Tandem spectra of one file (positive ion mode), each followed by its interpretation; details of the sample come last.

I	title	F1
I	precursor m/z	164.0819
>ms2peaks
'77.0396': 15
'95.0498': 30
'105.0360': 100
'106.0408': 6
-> Best ion formula, uncertain: C8H10N3O+. Some main peaks are unassigned, so the spectrum may be mixed. RT 4.4 min.

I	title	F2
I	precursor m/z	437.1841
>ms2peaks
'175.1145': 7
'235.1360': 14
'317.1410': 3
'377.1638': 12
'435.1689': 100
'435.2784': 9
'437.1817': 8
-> Best ion formula, uncertain: C20H30NaO9+. This scan alone may not settle the call. Some main peaks are unassigned, so the spectrum may be mixed. RT 4.8 min.

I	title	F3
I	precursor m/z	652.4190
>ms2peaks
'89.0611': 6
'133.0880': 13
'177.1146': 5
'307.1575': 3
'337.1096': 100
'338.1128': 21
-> Best ion formula, uncertain: C28H62NO15+. RT 3.5 min.

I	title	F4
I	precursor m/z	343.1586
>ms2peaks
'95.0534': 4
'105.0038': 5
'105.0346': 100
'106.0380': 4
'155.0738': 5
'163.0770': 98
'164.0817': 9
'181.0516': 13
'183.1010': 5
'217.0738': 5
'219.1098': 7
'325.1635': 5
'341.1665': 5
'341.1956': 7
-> Tentatively Di(propylene glycol) dibenzoate, CC(COCC(C)OC(=O)c1ccccc1)OC(=O)c1ccccc1 (C20H22O5, [M+H]+). Estimated probability 0.59. RT 3.1 min.
Possible structures for C20H22O5 [M+H]+ (probability): Di(propylene glycol) dibenzoate, CC(COCC(C)OC(=O)c1ccccc1)OC(=O)c1ccccc1: 59%; 2-(2-benzoyloxypropoxy)propyl benzoate, CC(COC(=O)c1ccccc1)OCC(C)OC(=O)c1ccccc1: 11%; 3-(3-benzoyloxypropoxy)propyl benzoate, O=C(OCCCOCCCOC(=O)c1ccccc1)c1ccccc1: 10%; 2-(1-benzoyloxypropan-2-yloxy)propyl benzoate, CC(COC(=O)c1ccccc1)OC(C)COC(=O)c1ccccc1: 9%; none of these: 11%
Peak assignments: 105.0346 = C7H5O+; 163.0770 = C10H11O2+; 181.0516 = C9H9O4+; 183.1010 = C10H15O3+

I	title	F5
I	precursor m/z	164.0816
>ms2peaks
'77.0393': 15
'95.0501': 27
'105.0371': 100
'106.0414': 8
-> Best ion formula, uncertain: C8H10N3O+. Some main peaks are unassigned, so the spectrum may be mixed. RT 4.5 min.

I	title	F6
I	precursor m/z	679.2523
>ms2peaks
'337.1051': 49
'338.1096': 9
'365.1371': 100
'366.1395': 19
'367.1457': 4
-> Candidate ion formulas, none certain: C40H39O10+ (score 0.20, explains 100%). RT 0.8 min.

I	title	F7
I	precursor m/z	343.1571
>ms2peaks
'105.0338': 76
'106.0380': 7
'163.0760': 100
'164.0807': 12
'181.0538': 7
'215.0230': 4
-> Tentatively Di(propylene glycol) dibenzoate, CC(COCC(C)OC(=O)c1ccccc1)OC(=O)c1ccccc1 (C20H22O5, [M+H]+). Estimated probability 0.61. RT 1.8 min.
Possible structures for C20H22O5 [M+H]+ (probability): Di(propylene glycol) dibenzoate, CC(COCC(C)OC(=O)c1ccccc1)OC(=O)c1ccccc1: 61%; 2-(2-benzoyloxypropoxy)propyl benzoate, CC(COC(=O)c1ccccc1)OCC(C)OC(=O)c1ccccc1: 11%; 3-(3-benzoyloxypropoxy)propyl benzoate, O=C(OCCCOCCCOC(=O)c1ccccc1)c1ccccc1: 10%; 2-(1-benzoyloxypropan-2-yloxy)propyl benzoate, CC(COC(=O)c1ccccc1)OC(C)COC(=O)c1ccccc1: 9%; none of these: 9%
Peak assignments: 105.0338 = C7H5O+; 163.0760 = C10H11O2+

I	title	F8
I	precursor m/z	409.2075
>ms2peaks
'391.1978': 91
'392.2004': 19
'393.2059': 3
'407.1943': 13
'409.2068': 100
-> Neutral losses: H2O to 391.1978. Candidate ion formulas, none certain: C18H33O10+ (score 0.87, explains 87%); C22H33O5S+ (score 0.10, explains 94%). If right, neutral C18H32O10, [M+H]+. RT 2.7 min.

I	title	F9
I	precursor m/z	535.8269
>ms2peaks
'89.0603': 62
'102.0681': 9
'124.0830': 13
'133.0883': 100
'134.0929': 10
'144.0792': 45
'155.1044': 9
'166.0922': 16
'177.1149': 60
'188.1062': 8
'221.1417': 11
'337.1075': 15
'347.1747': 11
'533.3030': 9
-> By mass alone: 89.0603 C4H9O2+. RT 3.9 min.

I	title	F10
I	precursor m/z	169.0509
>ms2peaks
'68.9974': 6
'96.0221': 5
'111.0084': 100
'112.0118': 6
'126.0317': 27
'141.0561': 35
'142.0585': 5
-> Tentatively 2,6-Dimethoxyquinone, COC1=CC(=O)C=C(OC)C1=O (C8H8O4, [M+H]+). Estimated probability 0.60. RT 1.8 min.
Possible structures for C8H8O4 [M+H]+ (probability): 2,6-Dimethoxyquinone, COC1=CC(=O)C=C(OC)C1=O: 60%; 2,5-Dimethoxy-1,4-benzoquinone, COC1=CC(=O)C(OC)=CC1=O: 14%; 4,5-dimethoxycyclohexa-3,5-diene-1,2-dione, COC1=CC(=O)C(=O)C=C1OC: 5%; 3,5-dimethoxycyclohexa-3,5-diene-1,2-dione, COC1=CC(=O)C(=O)C(OC)=C1: 4%; none of these: 17%
Peak assignments: 68.9974 = C3HO2+; 111.0084 = C5H3O3+ (loss of C3H6O); 141.0561 = C7H9O3+ (loss of CO)

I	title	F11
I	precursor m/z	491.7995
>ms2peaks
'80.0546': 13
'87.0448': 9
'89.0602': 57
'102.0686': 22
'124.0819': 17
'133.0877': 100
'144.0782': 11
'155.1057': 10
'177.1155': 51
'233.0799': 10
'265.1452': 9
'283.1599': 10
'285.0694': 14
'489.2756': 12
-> By mass alone: 89.0602 C4H9O2+, 87.0448 C4H7O2+. RT 3.9 min.

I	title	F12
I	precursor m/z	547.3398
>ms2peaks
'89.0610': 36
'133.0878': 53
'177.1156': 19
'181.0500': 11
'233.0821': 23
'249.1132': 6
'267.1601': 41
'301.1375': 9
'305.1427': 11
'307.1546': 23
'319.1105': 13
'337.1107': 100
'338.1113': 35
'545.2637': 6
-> Composition C24H51O13+; not identified further. Some main peaks are unassigned, so the spectrum may be mixed. RT 3.3 min.

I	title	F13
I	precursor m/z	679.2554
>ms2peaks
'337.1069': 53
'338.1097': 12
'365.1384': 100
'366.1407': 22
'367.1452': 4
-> Candidate ion formulas, none certain: C40H39O10+ (score 0.12, explains 96%). RT 1.8 min.

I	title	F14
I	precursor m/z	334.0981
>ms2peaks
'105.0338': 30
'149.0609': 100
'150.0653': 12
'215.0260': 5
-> No confident match or formula. RT 2.1 min.

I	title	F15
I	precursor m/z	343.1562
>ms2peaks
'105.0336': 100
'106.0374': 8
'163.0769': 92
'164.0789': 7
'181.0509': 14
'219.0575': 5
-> Tentatively Di(propylene glycol) dibenzoate, CC(COCC(C)OC(=O)c1ccccc1)OC(=O)c1ccccc1 (C20H22O5, [M+H]+). Estimated probability 0.60. RT 1.8 min.
Possible structures for C20H22O5 [M+H]+ (probability): Di(propylene glycol) dibenzoate, CC(COCC(C)OC(=O)c1ccccc1)OC(=O)c1ccccc1: 60%; 2-(2-benzoyloxypropoxy)propyl benzoate, CC(COC(=O)c1ccccc1)OCC(C)OC(=O)c1ccccc1: 11%; 3-(3-benzoyloxypropoxy)propyl benzoate, O=C(OCCCOCCCOC(=O)c1ccccc1)c1ccccc1: 10%; 2-(1-benzoyloxypropan-2-yloxy)propyl benzoate, CC(COC(=O)c1ccccc1)OC(C)COC(=O)c1ccccc1: 9%; none of these: 10%
Peak assignments: 105.0336 = C7H5O+; 163.0769 = C10H11O2+; 181.0509 = C9H9O4+

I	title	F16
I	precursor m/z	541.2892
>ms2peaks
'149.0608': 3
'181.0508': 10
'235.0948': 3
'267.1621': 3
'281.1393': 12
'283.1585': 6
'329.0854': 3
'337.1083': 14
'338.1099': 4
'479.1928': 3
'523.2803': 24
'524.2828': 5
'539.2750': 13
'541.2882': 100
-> Best ion formula, uncertain: C25H42N5O6S+. What was isolated is the M+1 isotope of that ion. Estimated probability 0.52. RT 3.2 min.

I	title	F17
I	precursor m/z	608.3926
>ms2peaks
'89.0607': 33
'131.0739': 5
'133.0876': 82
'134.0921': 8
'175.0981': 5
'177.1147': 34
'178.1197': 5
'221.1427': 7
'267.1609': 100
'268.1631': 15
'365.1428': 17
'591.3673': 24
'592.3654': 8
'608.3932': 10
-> Best ion formula, uncertain: C26H58NO14+. This scan alone may not settle the call. Estimated probability 0.80. RT 3.4 min.
Peak assignments: 89.0607 = C4H9O2+; 133.0876 = C6H13O3+; 175.0981 = C8H15O4+; 267.1609 = C15H23O4+; 608.3932 = precursor

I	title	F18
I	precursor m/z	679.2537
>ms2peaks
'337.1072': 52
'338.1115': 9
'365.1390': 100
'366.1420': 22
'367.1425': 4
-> Candidate ion formulas, none certain: C33H43O15+ (score 0.09, explains 100%). RT 1.3 min.

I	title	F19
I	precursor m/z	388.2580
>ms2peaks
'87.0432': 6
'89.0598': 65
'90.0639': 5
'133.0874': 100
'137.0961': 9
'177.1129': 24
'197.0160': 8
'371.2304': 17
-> Likely Octaethylene glycol, OCCOCCOCCOCCOCCOCCOCCOCCO (C16H34O9, [M+NH4]+). Class: Organooxygen compounds. Estimated probability 0.89. RT 2.9 min.
Possible structures for C16H34O9 [M+NH4]+ (probability): Octaethylene glycol, OCCOCCOCCOCCOCCOCCOCCOCCO: 89%; none of these: 11%
Peak assignments: 87.0432 = C4H7O2+; 89.0598 = C4H9O2+ (piece *CCOCCO); 133.0874 = C6H13O3+ (piece *CCOCCOCCO); 137.0961 = C9H13O+; 177.1129 = C8H17O4+ (piece *CCOCCOCCOCCO); 371.2304 = C16H35O9+ (loss of NH3)

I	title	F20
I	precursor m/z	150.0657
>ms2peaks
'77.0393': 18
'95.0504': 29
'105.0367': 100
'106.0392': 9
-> Likely formula C7H7N3O ([M+H]+, ion C7H8N3O+). Some main peaks are unassigned, so the spectrum may be mixed. RT 3.7 min.

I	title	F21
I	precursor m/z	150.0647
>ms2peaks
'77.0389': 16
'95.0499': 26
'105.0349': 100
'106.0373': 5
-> Best ion formula, uncertain: C7H8N3O+. This scan alone may not settle the call. RT 1.7 min.

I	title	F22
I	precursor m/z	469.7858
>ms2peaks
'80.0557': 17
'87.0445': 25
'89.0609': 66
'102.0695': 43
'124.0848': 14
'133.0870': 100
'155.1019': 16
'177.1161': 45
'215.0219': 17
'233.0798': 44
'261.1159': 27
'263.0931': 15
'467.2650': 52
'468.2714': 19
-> By mass alone: 89.0609 C4H9O2+, 87.0445 C4H7O2+. RT 3.8 min.

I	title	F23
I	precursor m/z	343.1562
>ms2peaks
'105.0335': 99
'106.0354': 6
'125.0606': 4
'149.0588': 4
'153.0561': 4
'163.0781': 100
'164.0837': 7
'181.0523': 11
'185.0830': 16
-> Composition C20H23O5+; not identified further. Estimated probability 0.98. RT 2.3 min.
Peak assignments: 105.0335 = C7H5O+; 149.0588 = C9H9O2+; 185.0830 = C9H13O4+

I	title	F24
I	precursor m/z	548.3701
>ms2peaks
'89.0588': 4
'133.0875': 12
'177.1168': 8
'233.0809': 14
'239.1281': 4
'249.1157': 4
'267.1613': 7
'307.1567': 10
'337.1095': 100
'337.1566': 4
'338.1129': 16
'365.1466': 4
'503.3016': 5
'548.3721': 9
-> Best ion formula, uncertain: C24H54NO12+. This scan alone may not settle the call. Some main peaks are unassigned, so the spectrum may be mixed. RT 3.3 min.

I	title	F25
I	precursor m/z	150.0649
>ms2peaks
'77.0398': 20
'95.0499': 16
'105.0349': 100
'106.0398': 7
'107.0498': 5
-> Best ion formula, uncertain: C7H8N3O+. This scan alone may not settle the call. RT 2.9 min.

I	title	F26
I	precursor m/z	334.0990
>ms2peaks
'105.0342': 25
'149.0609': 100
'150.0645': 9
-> Not annotated. RT 2.1 min.

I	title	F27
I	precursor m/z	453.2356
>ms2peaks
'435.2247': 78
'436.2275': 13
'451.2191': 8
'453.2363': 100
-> Likely formula C19H34N4O7 ([M+Na]+, ion C19H34N4NaO7+). Another ion of the same compound would help confirm this. Estimated probability 0.80. RT 2.9 min.
Peak assignments: 435.2247 = C19H32N4NaO6+ (loss of H2O); 453.2363 = precursor

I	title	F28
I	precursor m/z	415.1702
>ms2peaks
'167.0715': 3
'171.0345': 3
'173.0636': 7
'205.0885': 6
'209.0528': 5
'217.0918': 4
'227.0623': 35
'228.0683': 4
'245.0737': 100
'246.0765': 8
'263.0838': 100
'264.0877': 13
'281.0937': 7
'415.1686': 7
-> Candidate ion formulas, none certain: C22H27N2O4S+ (score 0.41, explains 97%). RT 3.5 min.

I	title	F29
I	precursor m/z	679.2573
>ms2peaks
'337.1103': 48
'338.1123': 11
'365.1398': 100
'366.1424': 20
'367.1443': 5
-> Candidate ion formulas, none certain: C31H44NaO15+ (score 0.12, explains 100%); C28H43N2O17+ (score 0.09, explains 100%). RT 3.0 min.

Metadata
Sample origin: Homo sapiens
Acquired on: maXis
Preparation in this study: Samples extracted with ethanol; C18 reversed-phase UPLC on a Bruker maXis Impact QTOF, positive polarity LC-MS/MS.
Method: C18 RP-UPLC maXis Impact positive mode
Clinical group: healthy late preterm infant
Material: skin swab
Tags: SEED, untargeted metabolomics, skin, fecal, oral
